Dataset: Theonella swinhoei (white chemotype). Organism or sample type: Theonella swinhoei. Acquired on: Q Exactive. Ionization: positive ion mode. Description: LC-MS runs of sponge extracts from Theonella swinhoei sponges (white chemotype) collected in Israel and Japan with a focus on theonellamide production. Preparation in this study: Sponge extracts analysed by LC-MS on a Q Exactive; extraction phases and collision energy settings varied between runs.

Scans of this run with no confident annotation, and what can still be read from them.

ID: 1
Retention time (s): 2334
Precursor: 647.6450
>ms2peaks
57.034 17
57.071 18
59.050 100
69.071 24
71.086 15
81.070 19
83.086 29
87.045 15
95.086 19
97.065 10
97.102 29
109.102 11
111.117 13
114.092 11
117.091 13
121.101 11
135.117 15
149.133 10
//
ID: Small ions: 149.133 C11H17+, 135.117 C10H15+, 121.101 C9H13+, 117.091 C6H13O2+, 114.092 C6H12NO+, 111.117 C8H15+, 109.102 C8H13+, 97.102 C7H13+, 97.065 C6H9O+, 95.086 C7H11+, 87.045 C4H7O2+, 83.086 C6H11+, 81.070 C6H9+, 71.086 C5H11+, 69.071 C5H9+, 59.050 C3H7O+, 57.071 C4H9+, 57.034 C3H5O+.

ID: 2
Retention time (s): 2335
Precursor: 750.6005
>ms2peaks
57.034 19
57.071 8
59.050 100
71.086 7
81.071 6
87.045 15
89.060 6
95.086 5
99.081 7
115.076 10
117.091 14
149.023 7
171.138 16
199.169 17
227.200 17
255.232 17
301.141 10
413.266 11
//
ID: Small ions: 117.091 C6H13O2+, 115.076 C6H11O2+, 99.081 C6H11O+, 89.060 C4H9O2+, 87.045 C4H7O2+, 81.071 C6H9+, 71.086 C5H11+, 59.050 C3H7O+, 57.071 C4H9+.

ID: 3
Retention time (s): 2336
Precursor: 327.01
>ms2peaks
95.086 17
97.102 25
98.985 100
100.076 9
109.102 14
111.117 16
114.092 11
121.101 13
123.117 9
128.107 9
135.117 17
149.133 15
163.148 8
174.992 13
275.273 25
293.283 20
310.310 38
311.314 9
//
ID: Small ions: 123.117 C9H15+, 121.101 C9H13+, 114.092 C6H12NO+, 111.117 C8H15+, 109.102 C8H13+, 100.076 C5H10NO+, 97.102 C7H13+, 95.086 C7H11+.

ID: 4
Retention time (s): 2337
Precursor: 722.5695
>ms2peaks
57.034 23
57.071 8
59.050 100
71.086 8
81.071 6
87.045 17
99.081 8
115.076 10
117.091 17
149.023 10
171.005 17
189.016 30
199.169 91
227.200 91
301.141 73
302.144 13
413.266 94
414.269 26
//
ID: Small ions: 117.091 C6H13O2+, 115.076 C6H11O2+, 99.081 C6H11O+, 87.045 C4H7O2+, 81.071 C6H9+, 71.086 C5H11+, 59.050 C3H7O+, 57.071 C4H9+, 57.034 C3H5O+.

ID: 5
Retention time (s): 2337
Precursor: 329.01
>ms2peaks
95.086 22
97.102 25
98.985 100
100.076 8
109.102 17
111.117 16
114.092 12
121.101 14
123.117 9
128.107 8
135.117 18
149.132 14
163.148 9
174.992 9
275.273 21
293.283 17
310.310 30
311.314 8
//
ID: Small ions: 123.117 C9H15+, 121.101 C9H13+, 114.092 C6H12NO+, 111.117 C8H15+, 109.102 C8H13+, 100.076 C5H10NO+, 97.102 C7H13+, 95.086 C7H11+.

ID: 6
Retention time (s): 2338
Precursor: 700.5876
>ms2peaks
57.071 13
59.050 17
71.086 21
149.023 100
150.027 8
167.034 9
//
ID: Small ions: 71.086 C5H11+, 59.050 C3H7O+, 57.071 C4H9+.

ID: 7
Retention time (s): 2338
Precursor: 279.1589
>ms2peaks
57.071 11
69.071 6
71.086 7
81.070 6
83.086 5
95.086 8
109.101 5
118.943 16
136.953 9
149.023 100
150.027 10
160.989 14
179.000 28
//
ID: Small ions: 95.086 C7H11+, 81.070 C6H9+, 71.086 C5H11+, 69.071 C5H9+, 57.071 C4H9+.

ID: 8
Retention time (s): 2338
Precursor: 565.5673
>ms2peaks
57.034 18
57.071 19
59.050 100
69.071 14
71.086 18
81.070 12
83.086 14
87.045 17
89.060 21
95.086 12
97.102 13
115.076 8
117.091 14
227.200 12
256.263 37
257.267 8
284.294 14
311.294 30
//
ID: Small ions: 117.091 C6H13O2+, 115.076 C6H11O2+, 97.102 C7H13+, 95.086 C7H11+, 89.060 C4H9O2+, 87.045 C4H7O2+, 83.086 C6H11+, 81.070 C6H9+, 71.086 C5H11+, 69.071 C5H9+, 59.050 C3H7O+, 57.071 C4H9+, 57.034 C3H5O+. Commonly read as 89.060 (polyethylene glycol unit), though other structures fit.

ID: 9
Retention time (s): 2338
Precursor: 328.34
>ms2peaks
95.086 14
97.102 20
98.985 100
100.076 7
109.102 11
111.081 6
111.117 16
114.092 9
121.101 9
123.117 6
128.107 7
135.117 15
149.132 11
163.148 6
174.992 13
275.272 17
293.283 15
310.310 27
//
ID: Small ions: 128.107 C7H14NO+, 123.117 C9H15+, 121.101 C9H13+, 114.092 C6H12NO+, 111.117 C8H15+, 111.081 C7H11O+, 109.102 C8H13+, 100.076 C5H10NO+, 97.102 C7H13+, 95.086 C7H11+.

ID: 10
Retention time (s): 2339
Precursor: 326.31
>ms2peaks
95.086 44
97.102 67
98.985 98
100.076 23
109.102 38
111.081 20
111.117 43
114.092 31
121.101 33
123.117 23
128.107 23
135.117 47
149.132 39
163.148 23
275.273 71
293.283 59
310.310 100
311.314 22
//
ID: Small ions: 123.117 C9H15+, 121.101 C9H13+, 114.092 C6H12NO+, 111.117 C8H15+, 111.081 C7H11O+, 109.102 C8H13+, 100.076 C5H10NO+, 97.102 C7H13+, 95.086 C7H11+.

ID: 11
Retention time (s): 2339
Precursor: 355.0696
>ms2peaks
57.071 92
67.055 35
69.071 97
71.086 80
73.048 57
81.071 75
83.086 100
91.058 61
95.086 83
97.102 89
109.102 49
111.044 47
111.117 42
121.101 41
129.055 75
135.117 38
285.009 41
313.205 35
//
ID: Small ions: 135.117 C10H15+, 129.055 C6H9O3+, 121.101 C9H13+, 111.117 C8H15+, 111.044 C6H7O2+, 109.102 C8H13+, 97.102 C7H13+, 95.086 C7H11+, 83.086 C6H11+, 81.071 C6H9+, 71.086 C5H11+, 69.071 C5H9+, 67.055 C5H7+.

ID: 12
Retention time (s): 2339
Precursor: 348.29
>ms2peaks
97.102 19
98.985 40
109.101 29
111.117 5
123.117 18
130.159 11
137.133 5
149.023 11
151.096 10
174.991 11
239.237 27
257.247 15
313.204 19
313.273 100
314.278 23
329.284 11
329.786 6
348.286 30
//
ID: Small ions: 130.159 C8H20N+, 109.101 C8H13+, 97.102 C7H13+.

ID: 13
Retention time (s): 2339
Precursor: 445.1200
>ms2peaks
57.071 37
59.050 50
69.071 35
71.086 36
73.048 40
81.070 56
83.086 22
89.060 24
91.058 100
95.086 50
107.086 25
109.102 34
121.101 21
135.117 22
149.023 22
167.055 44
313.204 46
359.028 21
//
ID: Small ions: 135.117 C10H15+, 121.101 C9H13+, 109.102 C8H13+, 107.086 C8H11+, 95.086 C7H11+, 89.060 C4H9O2+, 83.086 C6H11+, 81.070 C6H9+, 71.086 C5H11+, 69.071 C5H9+, 59.050 C3H7O+, 57.071 C4H9+. Commonly read as 89.060 (polyethylene glycol unit), though other structures fit.

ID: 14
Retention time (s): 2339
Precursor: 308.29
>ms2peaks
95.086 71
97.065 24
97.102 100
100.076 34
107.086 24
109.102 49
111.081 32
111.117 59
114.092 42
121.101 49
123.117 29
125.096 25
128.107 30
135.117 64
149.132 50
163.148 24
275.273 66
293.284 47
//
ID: Small ions: 107.086 C8H11+, 100.076 C5H10NO+, 97.102 C7H13+, 97.065 C6H9O+, 95.086 C7H11+.

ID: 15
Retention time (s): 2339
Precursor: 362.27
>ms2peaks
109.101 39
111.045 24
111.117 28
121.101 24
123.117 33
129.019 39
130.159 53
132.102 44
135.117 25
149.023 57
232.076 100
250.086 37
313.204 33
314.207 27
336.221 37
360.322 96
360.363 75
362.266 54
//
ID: Small ions: 135.117 C10H15+, 132.102 C6H14NO2+, 130.159 C8H20N+, 123.117 C9H15+, 121.101 C9H13+, 111.117 C8H15+, 111.045 C6H7O2+, 109.101 C8H13+.
